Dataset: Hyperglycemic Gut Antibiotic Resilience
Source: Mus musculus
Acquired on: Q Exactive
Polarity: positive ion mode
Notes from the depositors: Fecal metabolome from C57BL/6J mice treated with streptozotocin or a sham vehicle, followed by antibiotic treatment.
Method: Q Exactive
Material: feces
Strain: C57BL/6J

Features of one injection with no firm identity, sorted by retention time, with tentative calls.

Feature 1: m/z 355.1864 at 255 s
84.081:36[C5H10N+] 141.070:55[C11H9+] 153.000:24 178.087:46[C10H12NO2+] 206.081:39[C11H12NO3+] 224.092:32[C11H14NO4+] 261.021:100 273.091:38 337.176:42[C17H25N2O5+ (H2O lost)] 355.186:24[precursor]
Assignment: Likely formula C17H26N2O6 ([M+H]+, ion C17H27N2O6+). Class: Carboxylic acids and derivatives. A better scan would help confirm this.

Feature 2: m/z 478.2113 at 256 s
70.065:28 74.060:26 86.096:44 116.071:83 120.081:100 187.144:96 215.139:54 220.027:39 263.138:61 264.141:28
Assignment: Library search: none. No confident formula. Low-mass fragments fit 120.081 C8H10N+, 116.071 C5H10NO2+, 86.096 C5H12N+, 74.060 C3H8NO+, 70.065 C4H8N+. Often a marker: 120.081 (phenylalanine immonium), 86.096 (leucine or isoleucine immonium), 70.065 (proline immonium); isomers are possible.

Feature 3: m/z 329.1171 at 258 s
70.065:9[C4H8N+] 72.081:18[C4H10N+] 84.081:19[C5H10N+] 115.021:13[C5H7OS+] 126.055:12[C6H8NO2+] 156.048:13[C7H10NOS+] 170.081:11[C8H12NO3+] 184.043:100[C8H10NO2S+] 283.108:16 329.117:67[precursor]
Assignment: Likely formula C14H20N2O5S ([M+H]+, ion C14H21N2O5S+).
